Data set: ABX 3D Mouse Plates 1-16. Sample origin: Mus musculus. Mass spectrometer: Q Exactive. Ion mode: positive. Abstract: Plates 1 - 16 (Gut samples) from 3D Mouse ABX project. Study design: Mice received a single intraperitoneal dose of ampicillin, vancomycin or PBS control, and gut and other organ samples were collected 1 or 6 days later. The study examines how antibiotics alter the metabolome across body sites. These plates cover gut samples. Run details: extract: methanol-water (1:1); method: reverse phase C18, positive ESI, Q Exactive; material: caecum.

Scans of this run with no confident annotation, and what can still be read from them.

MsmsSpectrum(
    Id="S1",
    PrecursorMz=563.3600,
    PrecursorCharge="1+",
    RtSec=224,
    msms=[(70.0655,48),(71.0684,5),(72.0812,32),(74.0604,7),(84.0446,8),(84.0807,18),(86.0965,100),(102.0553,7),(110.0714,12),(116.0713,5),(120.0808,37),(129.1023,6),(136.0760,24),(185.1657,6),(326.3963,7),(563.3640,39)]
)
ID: Low-mass fragments fit 136.0760 C8H10NO+, 129.1023 C6H13N2O+, 120.0808 C8H10N+, 110.0714 C5H8N3+, 102.0553 C4H8NO2+, 86.0965 C5H12N+, 84.0807 C5H10N+, 84.0446 C4H6NO+, 74.0604 C3H8NO+, 72.0812 C4H10N+, 70.0655 C4H8N+.

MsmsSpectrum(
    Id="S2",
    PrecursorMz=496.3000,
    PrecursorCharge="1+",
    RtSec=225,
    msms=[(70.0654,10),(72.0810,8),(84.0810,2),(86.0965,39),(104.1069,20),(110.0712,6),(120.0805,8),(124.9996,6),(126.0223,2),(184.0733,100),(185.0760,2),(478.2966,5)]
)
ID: Ion C23H47NO8P+, likely [M+H]+ of C23H46NO8P; structure open. Likely class: Glycerophospholipids. (p = 0.93).
Fragment ions: 184.0733: C5H15NO4P+; 124.9996: C2H6O4P+; 120.0805: C8H10N+; 104.1069: C5H14NO+; 86.0965: C5H12N+; 72.0810: C4H10N+; 70.0654: C4H8N+

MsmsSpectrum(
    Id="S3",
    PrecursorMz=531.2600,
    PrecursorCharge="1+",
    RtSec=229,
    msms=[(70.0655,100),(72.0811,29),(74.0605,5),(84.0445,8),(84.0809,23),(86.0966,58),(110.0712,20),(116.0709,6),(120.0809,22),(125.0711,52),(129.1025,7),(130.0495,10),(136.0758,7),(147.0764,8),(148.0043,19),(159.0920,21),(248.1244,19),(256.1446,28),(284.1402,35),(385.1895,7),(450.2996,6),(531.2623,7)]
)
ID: Ranked ion formulas (unconfirmed): C30H35N4O5+ (93% of fragment height). Low-mass fragments fit 159.0920 C10H11N2+, 147.0764 C5H11N2O3+, 136.0758 C8H10NO+, 130.0495 C5H8NO3+, 129.1025 C6H13N2O+, 125.0711 C6H9N2O+, 120.0809 C8H10N+, 116.0709 C5H10NO2+, 110.0712 C5H8N3+, 86.0966 C5H12N+, 84.0809 C5H10N+, 84.0445 C4H6NO+, 74.0605 C3H8NO+, 72.0811 C4H10N+, 70.0655 C4H8N+.

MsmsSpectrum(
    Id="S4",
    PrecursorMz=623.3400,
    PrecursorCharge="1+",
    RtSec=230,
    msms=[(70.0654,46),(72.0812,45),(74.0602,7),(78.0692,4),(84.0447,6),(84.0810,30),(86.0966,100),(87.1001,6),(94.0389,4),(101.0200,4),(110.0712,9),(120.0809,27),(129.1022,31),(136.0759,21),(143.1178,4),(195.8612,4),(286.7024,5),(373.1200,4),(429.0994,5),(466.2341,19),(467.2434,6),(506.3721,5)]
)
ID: Low-mass fragments fit 136.0759 C8H10NO+, 129.1022 C6H13N2O+, 120.0809 C8H10N+, 110.0712 C5H8N3+, 86.0966 C5H12N+, 84.0810 C5H10N+, 84.0447 C4H6NO+, 74.0602 C3H8NO+, 72.0812 C4H10N+, 70.0654 C4H8N+.

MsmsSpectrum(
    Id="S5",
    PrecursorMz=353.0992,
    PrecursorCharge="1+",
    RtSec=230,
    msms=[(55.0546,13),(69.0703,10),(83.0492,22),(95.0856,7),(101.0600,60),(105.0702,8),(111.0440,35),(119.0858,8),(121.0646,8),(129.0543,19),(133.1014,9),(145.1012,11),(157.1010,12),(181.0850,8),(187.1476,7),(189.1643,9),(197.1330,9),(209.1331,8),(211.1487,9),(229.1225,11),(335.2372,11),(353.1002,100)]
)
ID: Best ion formula, uncertain: C18H18NaO6+. (p = 0.53).
Fragment ions: 353.1002: C18H18NaO6+ (precursor); 229.1225: C15H17O2+; 197.1330: C15H17+; 181.0850: C10H13O3+; 157.1010: C12H13+; 145.1012: C11H13+; 133.1014: C10H13+; 129.0543: C6H9O3+; 121.0646: C8H9O+; 119.0858: C9H11+; 111.0440: C6H7O2+; 105.0702: C8H9+; 101.0600: C5H9O2+; 95.0856: C7H11+; 83.0492: C5H7O+; 69.0703: C5H9+; 55.0546: C4H7+

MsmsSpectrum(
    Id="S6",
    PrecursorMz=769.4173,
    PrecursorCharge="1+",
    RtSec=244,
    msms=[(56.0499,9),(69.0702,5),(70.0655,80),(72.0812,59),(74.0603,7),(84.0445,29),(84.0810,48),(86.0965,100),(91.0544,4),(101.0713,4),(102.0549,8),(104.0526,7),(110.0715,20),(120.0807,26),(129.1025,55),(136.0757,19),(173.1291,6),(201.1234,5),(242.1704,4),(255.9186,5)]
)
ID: Low-mass fragments fit 136.0757 C8H10NO+, 129.1025 C6H13N2O+, 120.0807 C8H10N+, 110.0715 C5H8N3+, 102.0549 C4H8NO2+, 86.0965 C5H12N+, 84.0810 C5H10N+, 84.0445 C4H6NO+, 74.0603 C3H8NO+, 72.0812 C4H10N+, 70.0655 C4H8N+, 56.0499 C3H6N+.

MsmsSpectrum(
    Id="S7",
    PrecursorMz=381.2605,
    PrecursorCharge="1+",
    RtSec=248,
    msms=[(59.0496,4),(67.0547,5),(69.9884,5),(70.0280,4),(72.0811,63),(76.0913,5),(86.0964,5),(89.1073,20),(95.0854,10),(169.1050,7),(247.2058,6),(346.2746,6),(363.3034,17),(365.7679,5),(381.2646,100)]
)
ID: Ranked ion formulas (unconfirmed): C18H33N6O3+ (69% of fragment height). Low-mass fragments fit 95.0854 C7H11+, 89.1073 C4H13N2+, 86.0964 C5H12N+, 72.0811 C4H10N+, 67.0547 C5H7+, 59.0496 C3H7O+.

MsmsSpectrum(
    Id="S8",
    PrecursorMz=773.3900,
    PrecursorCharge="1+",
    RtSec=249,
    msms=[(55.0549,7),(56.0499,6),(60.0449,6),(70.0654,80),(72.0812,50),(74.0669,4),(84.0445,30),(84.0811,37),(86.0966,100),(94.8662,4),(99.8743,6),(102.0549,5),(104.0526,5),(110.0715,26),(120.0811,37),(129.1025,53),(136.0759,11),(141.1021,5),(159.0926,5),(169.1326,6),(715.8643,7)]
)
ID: Low-mass fragments fit 141.1021 C7H13N2O+, 136.0759 C8H10NO+, 129.1025 C6H13N2O+, 120.0811 C8H10N+, 110.0715 C5H8N3+, 102.0549 C4H8NO2+, 86.0966 C5H12N+, 84.0811 C5H10N+, 84.0445 C4H6NO+, 72.0812 C4H10N+, 70.0654 C4H8N+, 60.0449 C2H6NO+, 56.0499 C3H6N+, 55.0549 C4H7+.

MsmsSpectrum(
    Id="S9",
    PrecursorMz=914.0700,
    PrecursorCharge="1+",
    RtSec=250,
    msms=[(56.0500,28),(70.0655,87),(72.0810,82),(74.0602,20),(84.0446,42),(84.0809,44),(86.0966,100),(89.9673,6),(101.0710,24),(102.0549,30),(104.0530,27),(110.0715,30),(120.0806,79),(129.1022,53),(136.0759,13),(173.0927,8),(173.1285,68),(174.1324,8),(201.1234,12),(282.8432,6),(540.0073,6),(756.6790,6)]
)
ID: Low-mass fragments fit 173.1285 C8H17N2O2+, 136.0759 C8H10NO+, 129.1022 C6H13N2O+, 120.0806 C8H10N+, 110.0715 C5H8N3+, 102.0549 C4H8NO2+, 101.0710 C4H9N2O+, 86.0966 C5H12N+, 84.0809 C5H10N+, 84.0446 C4H6NO+, 74.0602 C3H8NO+, 72.0810 C4H10N+, 70.0655 C4H8N+, 56.0500 C3H6N+.

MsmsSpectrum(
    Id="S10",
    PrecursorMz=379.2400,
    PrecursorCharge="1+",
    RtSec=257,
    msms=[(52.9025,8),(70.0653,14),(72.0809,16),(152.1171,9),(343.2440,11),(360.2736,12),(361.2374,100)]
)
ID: Low-mass fragments fit 72.0809 C4H10N+, 70.0653 C4H8N+.

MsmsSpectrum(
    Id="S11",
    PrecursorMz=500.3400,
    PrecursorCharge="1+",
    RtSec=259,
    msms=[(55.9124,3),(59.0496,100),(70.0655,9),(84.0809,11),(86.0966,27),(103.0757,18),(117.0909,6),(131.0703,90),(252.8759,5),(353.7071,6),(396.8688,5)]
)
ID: Best ion formula, uncertain: C23H50NO10+. A better scan would help confirm this. (p = 0.68).
Fragment ions: 131.0703: C6H11O3+; 117.0909: C6H13O2+; 103.0757: C5H11O2+; 59.0496: C3H7O+

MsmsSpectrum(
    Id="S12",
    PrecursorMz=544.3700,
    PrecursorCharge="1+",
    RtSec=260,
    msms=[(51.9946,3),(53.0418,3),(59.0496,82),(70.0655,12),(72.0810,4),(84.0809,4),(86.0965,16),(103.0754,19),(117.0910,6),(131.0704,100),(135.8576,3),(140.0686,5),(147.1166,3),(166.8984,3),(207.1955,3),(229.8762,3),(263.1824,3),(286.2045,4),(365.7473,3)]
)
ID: Low-mass fragments fit 131.0704 C6H11O3+, 117.0910 C6H13O2+, 103.0754 C5H11O2+, 86.0965 C5H12N+, 70.0655 C4H8N+, 59.0496 C3H7O+.

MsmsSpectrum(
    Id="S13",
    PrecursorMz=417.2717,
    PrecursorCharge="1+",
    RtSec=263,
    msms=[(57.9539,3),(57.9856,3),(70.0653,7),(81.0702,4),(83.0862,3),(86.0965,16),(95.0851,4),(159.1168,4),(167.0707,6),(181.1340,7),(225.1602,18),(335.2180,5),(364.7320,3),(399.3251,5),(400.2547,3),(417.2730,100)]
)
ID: Ion C22H38N2NaO4+, likely [M+Na]+ of C22H38N2O4; structure open. Another ion of the same compound would help confirm this. (p = 0.78).
Fragment ions: 417.2730: C22H38N2NaO4+ (precursor); 335.2180: C18H32NaO4+; 225.1602: C12H21N2O2+; 181.1340: C10H17N2O+; 167.0707: C9H11O3+; 159.1168: C12H15+; 95.0851: C7H11+; 86.0965: C5H12N+; 83.0862: C6H11+; 81.0702: C6H9+; 70.0653: C4H8N+

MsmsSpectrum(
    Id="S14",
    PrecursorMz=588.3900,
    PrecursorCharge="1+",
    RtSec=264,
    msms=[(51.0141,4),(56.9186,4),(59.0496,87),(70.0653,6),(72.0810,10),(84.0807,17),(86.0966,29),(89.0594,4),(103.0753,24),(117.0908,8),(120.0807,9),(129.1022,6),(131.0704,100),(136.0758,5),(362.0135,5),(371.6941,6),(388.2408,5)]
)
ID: Ranked ion formulas (unconfirmed): C34H54NO7+ (79% of fragment height). Under C34H54NO7+: fragments: 136.0758 C8H10NO+, 131.0704 C6H11O3+, 120.0807 C8H10N+, 117.0908 C6H13O2+, 103.0753 C5H11O2+, 86.0966 C5H12N+, 84.0807 C5H10N+, 72.0810 C4H10N+, 70.0653 C4H8N+, 59.0496 C3H7O+.

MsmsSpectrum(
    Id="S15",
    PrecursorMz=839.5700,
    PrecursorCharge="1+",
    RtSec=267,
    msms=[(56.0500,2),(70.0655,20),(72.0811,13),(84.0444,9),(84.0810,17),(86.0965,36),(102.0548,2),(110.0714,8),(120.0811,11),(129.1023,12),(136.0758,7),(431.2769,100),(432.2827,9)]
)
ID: Low-mass fragments fit 136.0758 C8H10NO+, 129.1023 C6H13N2O+, 120.0811 C8H10N+, 110.0714 C5H8N3+, 86.0965 C5H12N+, 84.0810 C5H10N+, 84.0444 C4H6NO+, 72.0811 C4H10N+, 70.0655 C4H8N+.

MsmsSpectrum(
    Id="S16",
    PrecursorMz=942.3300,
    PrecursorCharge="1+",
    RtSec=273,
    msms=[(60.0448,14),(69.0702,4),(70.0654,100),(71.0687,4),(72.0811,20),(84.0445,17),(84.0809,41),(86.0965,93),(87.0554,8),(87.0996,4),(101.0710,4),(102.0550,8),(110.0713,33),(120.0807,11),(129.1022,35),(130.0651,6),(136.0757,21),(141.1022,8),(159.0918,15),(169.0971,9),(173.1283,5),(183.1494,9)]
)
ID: Low-mass fragments fit 159.0918 C10H11N2+, 141.1022 C7H13N2O+, 136.0757 C8H10NO+, 130.0651 C9H8N+, 129.1022 C6H13N2O+, 120.0807 C8H10N+, 110.0713 C5H8N3+, 102.0550 C4H8NO2+, 87.0554 C3H7N2O+, 86.0965 C5H12N+, 84.0809 C5H10N+, 84.0445 C4H6NO+, 72.0811 C4H10N+, 70.0654 C4H8N+, 60.0448 C2H6NO+.

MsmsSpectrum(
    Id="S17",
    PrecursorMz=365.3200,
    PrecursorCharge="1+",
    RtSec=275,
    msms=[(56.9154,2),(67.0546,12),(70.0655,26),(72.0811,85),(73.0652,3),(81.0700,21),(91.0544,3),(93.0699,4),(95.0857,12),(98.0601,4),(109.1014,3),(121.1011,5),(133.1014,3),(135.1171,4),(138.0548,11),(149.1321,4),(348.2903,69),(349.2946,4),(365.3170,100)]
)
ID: Low-mass fragments fit 138.0548 C7H8NO2+, 121.1011 C9H13+, 95.0857 C7H11+, 81.0700 C6H9+, 72.0811 C4H10N+, 70.0655 C4H8N+, 67.0546 C5H7+.

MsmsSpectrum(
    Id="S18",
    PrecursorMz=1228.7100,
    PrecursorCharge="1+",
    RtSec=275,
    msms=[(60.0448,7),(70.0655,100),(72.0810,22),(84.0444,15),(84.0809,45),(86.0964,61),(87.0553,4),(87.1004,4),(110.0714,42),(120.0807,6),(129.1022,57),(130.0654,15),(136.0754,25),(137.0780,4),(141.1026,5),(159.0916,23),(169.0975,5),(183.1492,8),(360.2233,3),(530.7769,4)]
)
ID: Low-mass fragments fit 169.0975 C8H13N2O2+, 159.0916 C10H11N2+, 130.0654 C9H8N+, 129.1022 C6H13N2O+, 120.0807 C8H10N+, 110.0714 C5H8N3+, 86.0964 C5H12N+, 84.0809 C5H10N+, 84.0444 C4H6NO+, 72.0810 C4H10N+, 70.0655 C4H8N+, 60.0448 C2H6NO+.

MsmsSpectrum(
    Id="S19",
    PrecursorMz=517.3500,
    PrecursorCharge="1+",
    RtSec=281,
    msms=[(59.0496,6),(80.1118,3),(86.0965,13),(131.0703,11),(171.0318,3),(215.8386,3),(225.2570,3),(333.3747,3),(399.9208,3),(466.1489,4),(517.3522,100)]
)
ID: Low-mass fragments fit 131.0703 C6H11O3+, 86.0965 C5H12N+, 59.0496 C3H7O+.

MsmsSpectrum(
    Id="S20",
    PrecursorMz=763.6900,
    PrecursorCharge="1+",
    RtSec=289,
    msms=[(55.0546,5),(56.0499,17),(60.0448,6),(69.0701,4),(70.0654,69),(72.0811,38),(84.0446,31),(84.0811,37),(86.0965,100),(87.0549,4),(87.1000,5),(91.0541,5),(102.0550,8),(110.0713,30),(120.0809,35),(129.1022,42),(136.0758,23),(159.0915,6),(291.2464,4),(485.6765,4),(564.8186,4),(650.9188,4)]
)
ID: Low-mass fragments fit 159.0915 C10H11N2+, 136.0758 C8H10NO+, 129.1022 C6H13N2O+, 120.0809 C8H10N+, 110.0713 C5H8N3+, 102.0550 C4H8NO2+, 91.0541 C7H7+, 86.0965 C5H12N+, 84.0811 C5H10N+, 84.0446 C4H6NO+, 72.0811 C4H10N+, 70.0654 C4H8N+, 60.0448 C2H6NO+, 56.0499 C3H6N+, 55.0546 C4H7+.

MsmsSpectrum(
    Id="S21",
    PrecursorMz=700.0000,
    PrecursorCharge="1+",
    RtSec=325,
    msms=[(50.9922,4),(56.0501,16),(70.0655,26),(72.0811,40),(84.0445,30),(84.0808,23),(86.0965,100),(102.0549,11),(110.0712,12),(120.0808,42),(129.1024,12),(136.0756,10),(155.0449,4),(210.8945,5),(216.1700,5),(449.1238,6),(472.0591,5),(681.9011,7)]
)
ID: Low-mass fragments fit 136.0756 C8H10NO+, 129.1024 C6H13N2O+, 120.0808 C8H10N+, 110.0712 C5H8N3+, 102.0549 C4H8NO2+, 86.0965 C5H12N+, 84.0808 C5H10N+, 84.0445 C4H6NO+, 72.0811 C4H10N+, 70.0655 C4H8N+, 56.0501 C3H6N+.

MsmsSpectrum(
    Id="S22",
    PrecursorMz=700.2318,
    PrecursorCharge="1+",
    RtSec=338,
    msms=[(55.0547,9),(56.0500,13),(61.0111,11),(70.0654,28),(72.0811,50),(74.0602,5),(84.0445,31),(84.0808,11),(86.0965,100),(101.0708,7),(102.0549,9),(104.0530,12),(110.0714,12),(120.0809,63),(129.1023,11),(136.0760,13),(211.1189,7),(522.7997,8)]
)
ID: Low-mass fragments fit 136.0760 C8H10NO+, 129.1023 C6H13N2O+, 120.0809 C8H10N+, 110.0714 C5H8N3+, 102.0549 C4H8NO2+, 101.0708 C4H9N2O+, 86.0965 C5H12N+, 84.0808 C5H10N+, 84.0445 C4H6NO+, 74.0602 C3H8NO+, 72.0811 C4H10N+, 70.0654 C4H8N+, 56.0500 C3H6N+, 55.0547 C4H7+.
